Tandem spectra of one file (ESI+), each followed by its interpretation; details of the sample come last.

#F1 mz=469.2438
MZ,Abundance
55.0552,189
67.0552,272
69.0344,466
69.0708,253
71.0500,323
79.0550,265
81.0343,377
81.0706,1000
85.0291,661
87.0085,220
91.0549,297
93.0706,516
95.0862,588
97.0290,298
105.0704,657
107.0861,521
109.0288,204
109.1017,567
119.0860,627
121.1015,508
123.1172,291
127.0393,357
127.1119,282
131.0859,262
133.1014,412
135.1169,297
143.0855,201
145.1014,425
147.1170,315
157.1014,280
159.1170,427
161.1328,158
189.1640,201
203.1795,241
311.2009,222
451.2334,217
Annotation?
Likely formula C24H36O9 ([M+H]+, ion C24H37O9+). Energy setting: 27.5.
Fragment ions: 55.0552 C4H7+; 67.0552 C5H7+; 69.0344 C4H5O+; 69.0708 C5H9+; 71.0500 C4H7O+; 79.0550 C6H7+; 81.0343 C5H5O+; 81.0706 C6H9+; 85.0291 C4H5O2+; 87.0085 C3H3O3+; 91.0549 C7H7+; 93.0706 C7H9+; 95.0862 C7H11+; 97.0290 C5H5O2+; 105.0704 C8H9+; 107.0861 C8H11+; 109.0288 C6H5O2+; 109.1017 C8H13+; 119.0860 C9H11+; 121.1015 C9H13+; 123.1172 C9H15+; 127.0393 C6H7O3+; 127.1119 C8H15O+; 131.0859 C10H11+; 133.1014 C10H13+; 135.1169 C10H15+; 143.0855 C11H11+; 145.1014 C11H13+; 147.1170 C11H15+; 157.1014 C12H13+; 159.1170 C12H15+; 161.1328 C12H17+; 189.1640 C14H21+; 203.1795 C15H23+; 311.2009 C21H27O2+; 451.2334 C24H35O8+ (loss of H2O)

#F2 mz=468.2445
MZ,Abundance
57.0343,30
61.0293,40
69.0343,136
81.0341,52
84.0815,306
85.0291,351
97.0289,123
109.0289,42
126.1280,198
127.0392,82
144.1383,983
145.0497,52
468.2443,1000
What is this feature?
Tentative composition C20H38NO11+. Energy setting: 27.5.
Fragment ions: 61.0293 C2H5O2+; 69.0343 C4H5O+; 81.0341 C5H5O+; 84.0815 C5H10N+; 85.0291 C4H5O2+; 97.0289 C5H5O2+; 109.0289 C6H5O2+; 126.1280 C8H16N+; 127.0392 C6H7O3+; 144.1383 C8H18NO+; 145.0497 C6H9O4+; 468.2443 C20H38NO11+ (precursor)

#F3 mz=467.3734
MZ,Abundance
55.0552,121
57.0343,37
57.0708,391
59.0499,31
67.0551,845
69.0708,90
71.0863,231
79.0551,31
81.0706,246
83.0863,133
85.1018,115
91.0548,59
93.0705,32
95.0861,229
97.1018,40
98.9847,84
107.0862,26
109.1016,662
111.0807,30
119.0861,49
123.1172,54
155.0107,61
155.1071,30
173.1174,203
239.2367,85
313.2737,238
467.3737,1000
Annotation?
Tentative composition C28H51O5+. Energy setting: 27.5.
Fragment ions: 55.0552 C4H7+; 57.0343 C3H5O+; 57.0708 C4H9+; 67.0551 C5H7+; 69.0708 C5H9+; 71.0863 C5H11+; 81.0706 C6H9+; 83.0863 C6H11+; 85.1018 C6H13+; 91.0548 C7H7+; 95.0861 C7H11+; 97.1018 C7H13+; 109.1016 C8H13+; 119.0861 C9H11+; 123.1172 C9H15+; 173.1174 C9H17O3+; 239.2367 C16H31O+; 467.3737 C28H51O5+ (precursor)

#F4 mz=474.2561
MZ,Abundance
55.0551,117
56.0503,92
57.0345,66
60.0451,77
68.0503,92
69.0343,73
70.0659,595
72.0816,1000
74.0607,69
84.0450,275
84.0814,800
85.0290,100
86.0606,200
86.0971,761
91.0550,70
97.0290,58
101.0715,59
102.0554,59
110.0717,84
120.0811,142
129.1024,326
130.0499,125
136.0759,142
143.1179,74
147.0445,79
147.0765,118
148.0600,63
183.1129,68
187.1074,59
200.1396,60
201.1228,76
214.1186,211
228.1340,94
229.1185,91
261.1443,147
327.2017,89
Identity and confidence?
Likely formula C20H35N5O8 ([M+H]+, ion C20H36N5O8+). Energy setting: 27.5.
Fragment ions: 55.0551 C4H7+; 56.0503 C3H6N+; 57.0345 C3H5O+; 60.0451 C2H6NO+; 68.0503 C4H6N+; 69.0343 C4H5O+; 70.0659 C4H8N+; 72.0816 C4H10N+; 74.0607 C3H8NO+; 84.0450 C4H6NO+; 84.0814 C5H10N+; 85.0290 C4H5O2+; 86.0606 C4H8NO+; 86.0971 C5H12N+; 91.0550 C7H7+; 97.0290 C5H5O2+; 101.0715 C4H9N2O+; 102.0554 C4H8NO2+; 110.0717 C5H8N3+; 120.0811 C8H10N+; 129.1024 C6H13N2O+; 130.0499 C5H8NO3+; 136.0759 C8H10NO+; 143.1179 C7H15N2O+; 147.0445 C9H7O2+; 147.0765 C5H11N2O3+; 148.0600 C5H10NO4+; 183.1129 C9H15N2O2+; 200.1396 C9H18N3O2+; 214.1186 C9H16N3O3+; 229.1185 C10H17N2O4+; 327.2017 C14H31O8+

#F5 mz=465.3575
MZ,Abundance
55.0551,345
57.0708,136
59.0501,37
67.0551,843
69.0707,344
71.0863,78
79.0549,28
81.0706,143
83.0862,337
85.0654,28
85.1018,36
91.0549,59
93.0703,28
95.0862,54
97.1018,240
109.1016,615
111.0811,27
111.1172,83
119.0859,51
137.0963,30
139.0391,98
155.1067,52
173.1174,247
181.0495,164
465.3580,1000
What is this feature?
Tentative composition C28H49O5+. Energy setting: 27.5.
Fragment ions: 55.0551 C4H7+; 57.0708 C4H9+; 59.0501 C3H7O+; 67.0551 C5H7+; 69.0707 C5H9+; 71.0863 C5H11+; 81.0706 C6H9+; 83.0862 C6H11+; 85.1018 C6H13+; 91.0549 C7H7+; 95.0862 C7H11+; 97.1018 C7H13+; 109.1016 C8H13+; 111.1172 C8H15+; 119.0859 C9H11+; 139.0391 C7H7O3+; 155.1067 C9H15O2+; 173.1174 C9H17O3+; 181.0495 C9H9O4+; 465.3580 C28H49O5+ (precursor)

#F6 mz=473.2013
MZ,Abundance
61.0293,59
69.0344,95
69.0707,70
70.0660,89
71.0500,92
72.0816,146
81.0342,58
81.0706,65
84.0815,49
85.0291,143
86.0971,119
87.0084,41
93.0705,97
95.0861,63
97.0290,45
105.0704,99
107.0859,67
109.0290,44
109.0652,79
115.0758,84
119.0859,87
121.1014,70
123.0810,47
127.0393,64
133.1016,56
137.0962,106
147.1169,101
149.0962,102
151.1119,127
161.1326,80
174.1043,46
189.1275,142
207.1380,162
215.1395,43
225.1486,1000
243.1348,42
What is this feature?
Neutral losses: C12H20O10 to 149.0962. Small ions: 161.1326 C12H17+, 151.1119 C10H15O+, 149.0962 C10H13O+, 147.1169 C11H15+, 137.0962 C9H13O+, 133.1016 C10H13+, 127.0393 C6H7O3+, 121.1014 C9H13+, 119.0859 C9H11+, 115.0758 C6H11O2+, 109.0652 C7H9O+, 107.0859 C8H11+, 105.0704 C8H9+, 95.0861 C7H11+, 93.0705 C7H9+, 86.0971 C5H12N+, 85.0291 C4H5O2+, 81.0706 C6H9+, 81.0342 C5H5O+. No formula scored well. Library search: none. Energy setting: 27.5.

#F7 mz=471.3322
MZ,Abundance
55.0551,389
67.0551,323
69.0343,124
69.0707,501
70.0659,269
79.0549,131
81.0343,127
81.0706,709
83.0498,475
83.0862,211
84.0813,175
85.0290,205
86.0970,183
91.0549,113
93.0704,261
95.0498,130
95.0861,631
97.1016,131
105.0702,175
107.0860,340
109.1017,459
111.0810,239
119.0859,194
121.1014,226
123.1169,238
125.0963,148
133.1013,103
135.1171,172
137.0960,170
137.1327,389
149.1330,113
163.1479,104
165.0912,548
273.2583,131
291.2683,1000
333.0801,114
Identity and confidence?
Small ions: 149.1330 C11H17+, 137.1327 C10H17+, 135.1171 C10H15+, 133.1013 C10H13+, 125.0963 C8H13O+, 123.1169 C9H15+, 121.1014 C9H13+, 119.0859 C9H11+, 111.0810 C7H11O+, 109.1017 C8H13+, 107.0860 C8H11+, 105.0702 C8H9+, 97.1016 C7H13+, 95.0861 C7H11+, 95.0498 C6H7O+, 93.0704 C7H9+, 91.0549 C7H7+, 86.0970 C5H12N+, 85.0290 C4H5O2+, 84.0813 C5H10N+, 83.0862 C6H11+, 83.0498 C5H7O+, 81.0706 C6H9+, 79.0549 C6H7+. No formula scored well. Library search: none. Energy setting: 27.5.

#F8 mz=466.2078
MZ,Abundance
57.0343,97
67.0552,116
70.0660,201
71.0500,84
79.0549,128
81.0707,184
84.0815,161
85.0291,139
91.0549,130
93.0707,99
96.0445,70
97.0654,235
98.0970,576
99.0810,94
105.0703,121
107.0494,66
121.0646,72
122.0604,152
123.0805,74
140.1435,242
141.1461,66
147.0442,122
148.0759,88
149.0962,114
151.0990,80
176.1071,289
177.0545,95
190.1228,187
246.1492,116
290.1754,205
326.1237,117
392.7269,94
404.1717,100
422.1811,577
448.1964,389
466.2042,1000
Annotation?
Neutral losses: C6H8O6 to 290.1754. Small ions: 149.0962 C10H13O+, 140.1435 C9H18N+, 123.0805 C8H11O+, 122.0604 C7H8NO+, 107.0494 C7H7O+, 105.0703 C8H9+, 99.0810 C6H11O+, 98.0970 C6H12N+, 97.0654 C6H9O+, 96.0445 C5H6NO+, 93.0707 C7H9+, 91.0549 C7H7+, 85.0291 C4H5O2+, 84.0815 C5H10N+, 79.0549 C6H7+. No formula scored well. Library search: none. Energy setting: 27.5.

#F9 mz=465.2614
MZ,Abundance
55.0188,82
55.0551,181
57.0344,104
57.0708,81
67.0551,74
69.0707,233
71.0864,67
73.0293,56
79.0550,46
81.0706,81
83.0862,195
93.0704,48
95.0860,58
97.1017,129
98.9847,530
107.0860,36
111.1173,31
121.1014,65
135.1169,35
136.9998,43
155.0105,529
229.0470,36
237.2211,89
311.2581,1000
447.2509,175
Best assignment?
A weak lead: LPG 16:1, C22H43O9P, [M+H-H2O]+. Energy setting: 27.5.
Fragment ions: 55.0188 C3H3O+; 55.0551 C4H7+; 57.0344 C3H5O+; 57.0708 C4H9+; 67.0551 C5H7+; 69.0707 C5H9+; 71.0864 C5H11+; 73.0293 C3H5O2+; 79.0550 C6H7+; 81.0706 C6H9+; 83.0862 C6H11+; 93.0704 C7H9+; 95.0860 C7H11+; 97.1017 C7H13+; 98.9847 H4O4P+; 121.1014 C9H13+; 136.9998 C3H6O4P+; 155.0105 C3H8O5P+; 237.2211 C16H29O+; 311.2581 C19H35O3+; 447.2509 C22H40O7P+ (loss of H2O)

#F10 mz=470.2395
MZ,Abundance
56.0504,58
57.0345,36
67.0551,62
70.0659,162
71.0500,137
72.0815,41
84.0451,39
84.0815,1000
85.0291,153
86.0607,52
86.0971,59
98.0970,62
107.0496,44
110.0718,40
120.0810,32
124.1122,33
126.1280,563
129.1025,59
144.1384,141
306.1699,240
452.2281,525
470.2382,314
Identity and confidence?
Formula candidates: C23H36NO9+ (67% of fragment height). If right, neutral C23H35NO9, [M+H]+. If C23H36NO9+: assigned ions: 452.2281 C23H34NO8+, 144.1384 C8H18NO+, 126.1280 C8H16N+, 107.0496 C7H7O+, 98.0970 C6H12N+, 86.0971 C5H12N+, 86.0607 C4H8NO+, 85.0291 C4H5O2+, 84.0815 C5H10N+, 72.0815 C4H10N+, 71.0500 C4H7O+, 70.0659 C4H8N+, 67.0551 C5H7+, 56.0504 C3H6N+. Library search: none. Energy setting: 27.5.

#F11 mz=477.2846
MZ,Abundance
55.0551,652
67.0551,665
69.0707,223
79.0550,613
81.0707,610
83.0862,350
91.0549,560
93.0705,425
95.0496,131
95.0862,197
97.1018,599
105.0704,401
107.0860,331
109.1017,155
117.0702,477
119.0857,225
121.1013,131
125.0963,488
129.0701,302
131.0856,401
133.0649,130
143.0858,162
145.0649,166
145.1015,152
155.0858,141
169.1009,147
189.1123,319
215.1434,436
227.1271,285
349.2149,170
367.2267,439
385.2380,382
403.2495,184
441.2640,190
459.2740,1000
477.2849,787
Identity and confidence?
Composition C27H41O7+; not identified further. Energy setting: 27.5.
Fragment ions: 55.0551 C4H7+; 67.0551 C5H7+; 69.0707 C5H9+; 79.0550 C6H7+; 81.0707 C6H9+; 83.0862 C6H11+; 91.0549 C7H7+; 93.0705 C7H9+; 95.0496 C6H7O+; 95.0862 C7H11+; 97.1018 C7H13+; 105.0704 C8H9+; 107.0860 C8H11+; 109.1017 C8H13+; 117.0702 C9H9+; 119.0857 C9H11+; 121.1013 C9H13+; 125.0963 C8H13O+; 129.0701 C10H9+; 131.0856 C10H11+; 133.0649 C9H9O+; 143.0858 C11H11+; 145.0649 C10H9O+; 145.1015 C11H13+; 155.0858 C12H11+; 169.1009 C13H13+; 189.1123 C9H17O4+; 215.1434 C15H19O+; 385.2380 C24H33O4+ (loss of C3H8O3); 403.2495 C24H35O5+ (loss of C3H6O2); 441.2640 C27H37O5+ (loss of 2 H2O); 477.2849 C27H41O7+ (precursor)

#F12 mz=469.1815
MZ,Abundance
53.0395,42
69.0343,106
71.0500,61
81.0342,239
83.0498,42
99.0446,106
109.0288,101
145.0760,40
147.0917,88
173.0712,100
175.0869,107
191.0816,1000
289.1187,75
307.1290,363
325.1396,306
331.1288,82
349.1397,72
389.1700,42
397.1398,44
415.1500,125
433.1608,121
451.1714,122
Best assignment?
Tentative composition C21H29N2O10+. Energy setting: 27.5.
Fragment ions: 53.0395 C4H5+; 69.0343 C4H5O+; 71.0500 C4H7O+; 81.0342 C5H5O+; 83.0498 C5H7O+; 99.0446 C5H7O2+; 109.0288 C6H5O2+; 145.0760 C9H9N2+; 147.0917 C9H11N2+; 173.0712 C10H9N2O+; 175.0869 C10H11N2O+; 191.0816 C10H11N2O2+; 289.1187 C15H17N2O4+; 307.1290 C15H19N2O5+; 325.1396 C15H21N2O6+; 331.1288 C17H19N2O5+; 349.1397 C17H21N2O6+; 397.1398 C21H21N2O6+ (loss of H8O4); 415.1500 C21H23N2O7+ (loss of 3 H2O); 433.1608 C21H25N2O8+ (loss of 2 H2O); 451.1714 C21H27N2O9+ (loss of H2O)

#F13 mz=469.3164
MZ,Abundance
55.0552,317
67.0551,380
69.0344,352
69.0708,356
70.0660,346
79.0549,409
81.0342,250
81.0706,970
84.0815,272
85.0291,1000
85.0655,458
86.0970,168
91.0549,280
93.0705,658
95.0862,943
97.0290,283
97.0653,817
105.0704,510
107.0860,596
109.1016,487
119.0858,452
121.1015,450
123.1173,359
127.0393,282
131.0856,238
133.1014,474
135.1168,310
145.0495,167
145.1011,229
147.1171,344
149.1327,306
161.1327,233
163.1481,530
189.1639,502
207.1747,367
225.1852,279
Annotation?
Small ions: 161.1327 C12H17+, 149.1327 C11H17+, 147.1171 C11H15+, 145.1011 C11H13+, 135.1168 C10H15+, 133.1014 C10H13+, 131.0856 C10H11+, 127.0393 C6H7O3+, 123.1173 C9H15+, 121.1015 C9H13+, 119.0858 C9H11+, 109.1016 C8H13+, 107.0860 C8H11+, 105.0704 C8H9+, 97.0653 C6H9O+, 97.0290 C5H5O2+, 95.0862 C7H11+, 93.0705 C7H9+, 91.0549 C7H7+, 86.0970 C5H12N+, 85.0655 C5H9O+, 85.0291 C4H5O2+, 84.0815 C5H10N+, 81.0706 C6H9+, 81.0342 C5H5O+, 79.0549 C6H7+. No formula scored well. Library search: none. Energy setting: 27.5.

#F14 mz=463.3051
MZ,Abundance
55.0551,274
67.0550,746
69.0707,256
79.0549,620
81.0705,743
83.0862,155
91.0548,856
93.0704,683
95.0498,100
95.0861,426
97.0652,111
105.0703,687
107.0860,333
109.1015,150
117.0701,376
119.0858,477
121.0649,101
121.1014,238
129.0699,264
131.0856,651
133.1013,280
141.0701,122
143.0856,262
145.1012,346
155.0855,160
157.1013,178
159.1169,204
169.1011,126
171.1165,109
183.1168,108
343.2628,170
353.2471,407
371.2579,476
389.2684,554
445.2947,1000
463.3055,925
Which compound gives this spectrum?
Composition C27H43O6+; not identified further. Energy setting: 27.5.
Fragment ions: 55.0551 C4H7+; 67.0550 C5H7+; 69.0707 C5H9+; 79.0549 C6H7+; 81.0705 C6H9+; 83.0862 C6H11+; 91.0548 C7H7+; 93.0704 C7H9+; 95.0498 C6H7O+; 95.0861 C7H11+; 97.0652 C6H9O+; 105.0703 C8H9+; 107.0860 C8H11+; 109.1015 C8H13+; 117.0701 C9H9+; 119.0858 C9H11+; 121.0649 C8H9O+; 121.1014 C9H13+; 129.0699 C10H9+; 131.0856 C10H11+; 133.1013 C10H13+; 141.0701 C11H9+; 143.0856 C11H11+; 145.1012 C11H13+; 155.0855 C12H11+; 157.1013 C12H13+; 159.1169 C12H15+; 169.1011 C13H13+; 171.1165 C13H15+; 183.1168 C14H15+; 463.3055 C27H43O6+ (precursor)

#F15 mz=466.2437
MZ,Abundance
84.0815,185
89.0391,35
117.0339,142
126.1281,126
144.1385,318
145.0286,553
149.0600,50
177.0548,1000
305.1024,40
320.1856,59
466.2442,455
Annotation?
Tentative composition C24H36NO8+. Energy setting: 27.5.
Fragment ions: 84.0815 C5H10N+; 117.0339 C8H5O+; 126.1281 C8H16N+; 144.1385 C8H18NO+; 145.0286 C9H5O2+; 149.0600 C9H9O2+; 177.0548 C10H9O3+; 305.1024 C16H17O6+; 466.2442 C24H36NO8+ (precursor)

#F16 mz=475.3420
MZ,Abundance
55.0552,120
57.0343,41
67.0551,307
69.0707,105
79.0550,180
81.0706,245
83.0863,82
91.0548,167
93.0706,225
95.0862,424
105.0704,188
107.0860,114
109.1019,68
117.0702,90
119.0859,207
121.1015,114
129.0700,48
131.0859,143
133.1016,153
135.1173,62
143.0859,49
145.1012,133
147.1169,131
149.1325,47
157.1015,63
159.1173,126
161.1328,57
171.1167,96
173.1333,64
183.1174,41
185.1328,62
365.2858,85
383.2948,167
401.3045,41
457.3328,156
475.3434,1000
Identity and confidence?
Tentative composition C29H47O5+. Energy setting: 27.5.
Fragment ions: 55.0552 C4H7+; 57.0343 C3H5O+; 67.0551 C5H7+; 69.0707 C5H9+; 79.0550 C6H7+; 81.0706 C6H9+; 83.0863 C6H11+; 91.0548 C7H7+; 93.0706 C7H9+; 95.0862 C7H11+; 105.0704 C8H9+; 107.0860 C8H11+; 109.1019 C8H13+; 117.0702 C9H9+; 119.0859 C9H11+; 121.1015 C9H13+; 129.0700 C10H9+; 131.0859 C10H11+; 133.1016 C10H13+; 135.1173 C10H15+; 143.0859 C11H11+; 145.1012 C11H13+; 147.1169 C11H15+; 149.1325 C11H17+; 157.1015 C12H13+; 159.1173 C12H15+; 161.1328 C12H17+; 171.1167 C13H15+; 173.1333 C13H17+; 183.1174 C14H15+; 185.1328 C14H17+; 365.2858 C26H37O+; 383.2948 C26H39O2+ (loss of C3H8O3); 457.3328 C29H45O4+ (loss of H2O); 475.3434 C29H47O5+ (precursor)

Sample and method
Study organism: Sedum alfredii
MS platform: Q Exactive
Data set: Reference metabolome of Sedum alfredii, several tissues, redundant spectra removed
